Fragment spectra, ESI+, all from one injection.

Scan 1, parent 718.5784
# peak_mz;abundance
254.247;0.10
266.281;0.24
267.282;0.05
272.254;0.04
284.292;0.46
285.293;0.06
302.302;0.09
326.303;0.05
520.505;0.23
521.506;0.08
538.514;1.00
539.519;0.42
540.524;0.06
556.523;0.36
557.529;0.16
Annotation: Likely the lipid HexCer 34:0;O3 (C40H79NO9, [M+H]+). (p = 0.76). RT 562 s.
Peaks:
556.523: C34H70NO4+
538.514: C34H68NO3+
520.505: C34H66NO2+
326.303: C20H40NO2+
302.302: C18H40NO2+
284.292: C18H38NO+
266.281: C18H36N+
254.247: C16H32NO+

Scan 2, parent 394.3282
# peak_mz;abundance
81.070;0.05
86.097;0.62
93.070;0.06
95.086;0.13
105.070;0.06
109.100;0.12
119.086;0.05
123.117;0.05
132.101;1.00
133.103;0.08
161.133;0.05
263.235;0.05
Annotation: Tentatively the lipid FA 18:2 amide of leucine (C24H43NO3, [M+H]+). (p = 0.63). RT 476 s.
Peaks:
263.235: C18H31O+
161.133: C12H17+
132.101: C6H14NO2+
123.117: C9H15+
119.086: C9H11+
109.100: C8H13+
105.070: C8H9+
95.086: C7H11+
93.070: C7H9+
86.097: C5H12N+
81.070: C6H9+

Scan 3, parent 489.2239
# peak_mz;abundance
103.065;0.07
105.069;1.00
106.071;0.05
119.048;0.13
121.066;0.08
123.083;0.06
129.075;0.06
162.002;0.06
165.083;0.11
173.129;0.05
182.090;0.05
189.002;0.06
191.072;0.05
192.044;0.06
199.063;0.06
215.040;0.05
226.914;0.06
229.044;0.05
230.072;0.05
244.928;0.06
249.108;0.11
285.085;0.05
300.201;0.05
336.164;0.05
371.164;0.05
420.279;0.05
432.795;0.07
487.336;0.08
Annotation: Tentative composition C30H33O6+. Another ion of the same compound would help confirm this. (p = 0.76). RT 453 s.
Peaks:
371.164: C25H23O3+
191.072: C11H11O3+
119.048: C8H7O+
105.069: C8H9+

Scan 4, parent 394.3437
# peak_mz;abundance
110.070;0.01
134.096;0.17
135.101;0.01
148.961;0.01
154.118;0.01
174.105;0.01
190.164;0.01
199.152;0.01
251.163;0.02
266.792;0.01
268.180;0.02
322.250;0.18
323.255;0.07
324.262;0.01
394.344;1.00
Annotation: [M+H]+ of C28H43N, probably DODPA, CC(C)(C)CC(C)(C)c1ccc(Nc2ccc(C(C)(C)CC(C)(C)C)cc2)cc1. Likely class: Benzene and substituted derivatives. A better scan would help confirm this. (p = 0.72). RT 582 s.
Peaks:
394.344: C28H44N+ (precursor)
322.250: C23H32N+ (C5H12 lost)
134.096: C9H12N+
Ranked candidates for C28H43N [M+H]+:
DODPA, CC(C)(C)CC(C)(C)c1ccc(Nc2ccc(C(C)(C)CC(C)(C)C)cc2)cc1, p=72%
CCC(C)CC(C)(C)c1ccc(Nc2ccc(C(C)(C)CC(C)(C)C)cc2)cc1, p=5%
something else, p=23%

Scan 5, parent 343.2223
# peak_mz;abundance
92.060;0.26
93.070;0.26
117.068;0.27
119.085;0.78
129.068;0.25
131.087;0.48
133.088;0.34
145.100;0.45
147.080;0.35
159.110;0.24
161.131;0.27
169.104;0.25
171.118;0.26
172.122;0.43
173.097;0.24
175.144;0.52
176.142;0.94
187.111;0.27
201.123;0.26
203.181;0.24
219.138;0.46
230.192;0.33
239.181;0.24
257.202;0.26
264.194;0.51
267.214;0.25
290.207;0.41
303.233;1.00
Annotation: Unknown. RT 405 s.

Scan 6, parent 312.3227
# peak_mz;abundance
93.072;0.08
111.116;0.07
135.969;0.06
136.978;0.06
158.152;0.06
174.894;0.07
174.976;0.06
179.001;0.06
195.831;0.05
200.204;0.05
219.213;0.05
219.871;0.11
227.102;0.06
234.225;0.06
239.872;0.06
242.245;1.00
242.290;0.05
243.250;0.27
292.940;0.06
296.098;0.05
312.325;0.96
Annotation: Tentative composition C20H42NO+. (p = 0.66). RT 511 s.
Peaks:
312.325: C20H42NO+ (precursor)
242.245: C15H32NO+ (C5H10 lost)
158.152: C9H20NO+
111.116: C8H15+
Ranked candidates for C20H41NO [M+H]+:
amylamine-C15:0, CCCCCCCCCCCCCCC(=O)NCCCCC, p=13%
something else, p=87%

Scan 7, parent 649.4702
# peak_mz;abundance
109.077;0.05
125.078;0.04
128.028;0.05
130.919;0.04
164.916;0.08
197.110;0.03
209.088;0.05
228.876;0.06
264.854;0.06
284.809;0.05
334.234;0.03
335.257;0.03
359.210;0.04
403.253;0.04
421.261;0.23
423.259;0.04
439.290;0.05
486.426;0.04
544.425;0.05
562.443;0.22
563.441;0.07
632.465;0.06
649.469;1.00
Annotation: Ion formula C35H66N2NaO7+; adduct and structure open. Likely class: Carboxylic acids and derivatives. A better scan would help confirm this. (p = 0.97). RT 580 s.
Peaks:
649.469: C35H66N2NaO7+ (precursor)
544.425: C30H58NO7+
209.088: C8H14N2NaO3+
109.077: C6H9N2+

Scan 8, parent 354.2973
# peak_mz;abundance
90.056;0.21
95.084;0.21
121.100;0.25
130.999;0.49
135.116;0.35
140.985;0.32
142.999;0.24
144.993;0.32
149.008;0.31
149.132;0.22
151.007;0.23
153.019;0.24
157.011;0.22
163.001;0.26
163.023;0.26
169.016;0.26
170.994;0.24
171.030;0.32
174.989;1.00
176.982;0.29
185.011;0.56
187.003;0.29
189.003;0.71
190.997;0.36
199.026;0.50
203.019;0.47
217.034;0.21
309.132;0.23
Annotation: Tentative composition C21H40NO3+. A better scan would help confirm this. Some main peaks are unassigned, so the spectrum may be mixed. RT 465 s.

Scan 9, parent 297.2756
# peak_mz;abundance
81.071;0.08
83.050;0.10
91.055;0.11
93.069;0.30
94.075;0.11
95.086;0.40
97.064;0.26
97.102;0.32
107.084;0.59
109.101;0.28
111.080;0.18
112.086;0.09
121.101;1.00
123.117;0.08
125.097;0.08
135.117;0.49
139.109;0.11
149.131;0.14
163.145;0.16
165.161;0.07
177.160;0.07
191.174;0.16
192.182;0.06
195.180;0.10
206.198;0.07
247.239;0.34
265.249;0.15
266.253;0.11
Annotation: Likely the lipid FA 18:1 methyl ester (C19H36O2, [M+H]+). (p = 0.88). RT 479 s.
Peaks:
247.239: C18H31+ (CH6O2 lost)
149.131: C11H17+
135.117: C10H15+
125.097: C8H13O+
123.117: C9H15+
121.101: C9H13+
111.080: C7H11O+
109.101: C8H13+
107.084: C8H11+
97.102: C7H13+
97.064: C6H9O+
95.086: C7H11+
93.069: C7H9+
91.055: C7H7+
83.050: C5H7O+
81.071: C6H9+

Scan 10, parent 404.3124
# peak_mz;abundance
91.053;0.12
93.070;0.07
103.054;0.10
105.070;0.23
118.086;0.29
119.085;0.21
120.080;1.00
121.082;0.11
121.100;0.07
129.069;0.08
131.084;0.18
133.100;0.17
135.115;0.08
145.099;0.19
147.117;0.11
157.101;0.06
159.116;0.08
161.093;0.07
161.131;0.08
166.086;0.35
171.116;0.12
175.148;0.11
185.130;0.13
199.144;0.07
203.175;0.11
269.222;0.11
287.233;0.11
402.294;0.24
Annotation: Tentatively Phe-C16:0, CCCCCCCCCCCCCCCC(=O)NC(Cc1ccccc1)C(=O)O or a related isomer (C25H41NO3, [M+H]+). A better scan would help confirm this. (p = 0.55). RT 464 s.
Peaks:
287.233: C20H31O+
185.130: C14H17+
175.148: C13H19+
171.116: C13H15+
166.086: C9H12NO2+
161.131: C12H17+
159.116: C12H15+
157.101: C12H13+
147.117: C11H15+
135.115: C10H15+
133.100: C10H13+
131.084: C10H11+
129.069: C10H9+
121.100: C9H13+
120.080: C8H10N+
119.085: C9H11+
118.086: C5H12NO2+
105.070: C8H9+
103.054: C8H7+
93.070: C7H9+
91.053: C7H7+
Ranked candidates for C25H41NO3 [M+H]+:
Phe-C16:0, CCCCCCCCCCCCCCCC(=O)NC(Cc1ccccc1)C(=O)O, p=38%
something else, p=62%

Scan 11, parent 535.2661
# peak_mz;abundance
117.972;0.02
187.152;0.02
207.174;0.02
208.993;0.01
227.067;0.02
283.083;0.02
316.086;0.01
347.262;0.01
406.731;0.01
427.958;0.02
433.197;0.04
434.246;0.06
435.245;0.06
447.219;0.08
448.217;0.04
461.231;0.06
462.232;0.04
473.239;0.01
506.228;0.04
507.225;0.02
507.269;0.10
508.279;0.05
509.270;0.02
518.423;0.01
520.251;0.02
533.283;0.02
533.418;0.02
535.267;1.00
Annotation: Tentative composition C33H35N4O3+. A better scan would help confirm this. (p = 0.75). RT 504 s.
Peaks:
535.267: C33H35N4O3+ (precursor)
507.269: C32H35N4O2+ (CO lost)
461.231: C30H29N4O+ (C3H6O2 lost)
447.219: C29H27N4O+ (C4H8O2 lost)
435.245: C30H31N2O+
433.197: C28H25N4O+
207.174: C14H23O+

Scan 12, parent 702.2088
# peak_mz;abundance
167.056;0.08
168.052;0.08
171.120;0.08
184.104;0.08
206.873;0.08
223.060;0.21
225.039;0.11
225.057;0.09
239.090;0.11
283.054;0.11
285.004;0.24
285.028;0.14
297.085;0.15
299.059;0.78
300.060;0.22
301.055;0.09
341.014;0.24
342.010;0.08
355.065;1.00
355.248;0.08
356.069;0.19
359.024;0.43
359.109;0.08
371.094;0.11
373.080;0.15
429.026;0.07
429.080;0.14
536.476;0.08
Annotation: Reads as siloxane background ion. (p = 0.95). RT 559 s.

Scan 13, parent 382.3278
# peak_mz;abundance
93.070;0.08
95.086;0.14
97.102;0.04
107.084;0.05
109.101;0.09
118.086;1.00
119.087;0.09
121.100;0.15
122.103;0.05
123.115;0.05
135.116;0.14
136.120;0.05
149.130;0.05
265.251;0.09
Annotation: Tentatively the lipid FA 18:1 amide of norvaline (C23H43NO3, [M+H]+). (p = 0.56). RT 488 s.
Peaks:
265.251: C18H33O+
135.116: C10H15+
123.115: C9H15+
121.100: C9H13+
118.086: C5H12NO2+
109.101: C8H13+
107.084: C8H11+
97.102: C7H13+
95.086: C7H11+
93.070: C7H9+

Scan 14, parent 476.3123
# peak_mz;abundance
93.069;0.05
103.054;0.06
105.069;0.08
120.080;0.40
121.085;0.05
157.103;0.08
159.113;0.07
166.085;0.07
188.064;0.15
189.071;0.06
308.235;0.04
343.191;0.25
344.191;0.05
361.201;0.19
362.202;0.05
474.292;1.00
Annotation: Ion formula C31H42NO3+; adduct and structure open. A better scan would help confirm this. RT 473 s.

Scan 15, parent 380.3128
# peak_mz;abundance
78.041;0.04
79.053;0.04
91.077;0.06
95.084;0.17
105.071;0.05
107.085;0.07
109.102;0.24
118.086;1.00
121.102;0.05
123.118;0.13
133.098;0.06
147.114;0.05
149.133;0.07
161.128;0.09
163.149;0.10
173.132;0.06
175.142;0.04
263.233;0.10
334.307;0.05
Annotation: Tentatively the lipid FA 18:2 amide of norvaline (C23H41NO3, [M+H]+). (p = 0.53). RT 463 s.
Peaks:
334.307: C22H40NO+ (CH2O2 lost)
173.132: C13H17+
163.149: C12H19+
149.133: C11H17+
123.118: C9H15+
121.102: C9H13+
118.086: C5H12NO2+
109.102: C8H13+
107.085: C8H11+
105.071: C8H9+
95.084: C7H11+
91.077: C4H11O2+
79.053: C6H7+

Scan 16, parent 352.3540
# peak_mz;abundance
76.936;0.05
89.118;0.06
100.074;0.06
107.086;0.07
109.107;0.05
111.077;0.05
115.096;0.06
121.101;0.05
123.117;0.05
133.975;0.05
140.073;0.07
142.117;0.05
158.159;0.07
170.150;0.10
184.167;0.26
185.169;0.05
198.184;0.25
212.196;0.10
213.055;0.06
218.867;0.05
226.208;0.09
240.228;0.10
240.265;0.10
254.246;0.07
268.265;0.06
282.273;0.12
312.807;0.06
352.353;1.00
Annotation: Tentative composition C23H46NO+. RT 536 s.

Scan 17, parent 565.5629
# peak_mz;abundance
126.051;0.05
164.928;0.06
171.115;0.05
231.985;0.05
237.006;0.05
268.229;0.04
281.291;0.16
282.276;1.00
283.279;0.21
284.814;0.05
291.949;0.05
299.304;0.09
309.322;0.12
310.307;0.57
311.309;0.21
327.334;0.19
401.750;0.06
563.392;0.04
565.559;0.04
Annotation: [M+H]+ of C36H72N2O2; probably N-[2-(hexadecanoylamino)ethyl]octadecanamide, CCCCCCCCCCCCCCCCCC(=O)NCCNC(=O)CCCCCCCCCCCCCCC or a near isomer. Likely class: Fatty Acyls. A better scan would help confirm this. (p = 0.74). RT 540 s.
Peaks:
565.559: C36H73N2O2+ (precursor)
327.334: C20H43N2O+
310.307: C20H40NO+
299.304: C18H39N2O+
282.276: C18H36NO+
171.115: C13H15+
Ranked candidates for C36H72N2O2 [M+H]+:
N-[2-(hexadecanoylamino)ethyl]octadecanamide, CCCCCCCCCCCCCCCCCC(=O)NCCNC(=O)CCCCCCCCCCCCCCC, p=74%
something else, p=26%

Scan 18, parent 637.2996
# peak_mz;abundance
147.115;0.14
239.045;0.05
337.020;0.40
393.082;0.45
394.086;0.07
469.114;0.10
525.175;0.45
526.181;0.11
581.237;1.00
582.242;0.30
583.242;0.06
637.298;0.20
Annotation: Tentative composition C33H51O8P2+. (p = 0.58). RT 488 s.
Peaks:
637.298: C33H51O8P2+ (precursor)
581.237: C29H43O8P2+ (C4H8 lost)
525.175: C25H35O8P2+
469.114: C21H27O8P2+
393.082: C15H23O8P2+
147.115: C11H15+
Ranked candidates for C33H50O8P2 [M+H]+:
CC(C)(C)c1ccc(OP2(=O)OCC3(CO2)COP(=O)(Oc2ccc(C(C)(C)C)cc2C(C)(C)C)OC3)c(C(C)(C)C)c1, p=47%
something else, p=53%

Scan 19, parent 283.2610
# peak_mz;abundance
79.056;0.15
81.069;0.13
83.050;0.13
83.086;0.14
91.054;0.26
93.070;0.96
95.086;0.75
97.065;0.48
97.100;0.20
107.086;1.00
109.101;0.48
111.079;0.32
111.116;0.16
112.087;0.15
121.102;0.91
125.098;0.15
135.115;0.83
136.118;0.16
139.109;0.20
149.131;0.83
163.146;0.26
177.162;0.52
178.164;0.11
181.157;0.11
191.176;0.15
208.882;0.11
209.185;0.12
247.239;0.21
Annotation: C18H35O2+; most likely C18H34O2 as [M+H]+. No structure assigned. (p = 0.85). RT 423 s.
Peaks:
247.239: C18H31+ (2 H2O lost)
181.157: C12H21O+
149.131: C11H17+
121.102: C9H13+
111.116: C8H15+
111.079: C7H11O+
109.101: C8H13+
107.086: C8H11+
97.100: C7H13+
97.065: C6H9O+
95.086: C7H11+
93.070: C7H9+
91.054: C7H7+
83.086: C6H11+
83.050: C5H7O+
81.069: C6H9+

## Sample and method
Source: Mus musculus
Acquired on: impact
Sample: method: C18 RP-UHPLC, Bruker Maxis Impact, positive ESI; extract: methanol-water (1:1); material: caecum tissue; health: healthy
Data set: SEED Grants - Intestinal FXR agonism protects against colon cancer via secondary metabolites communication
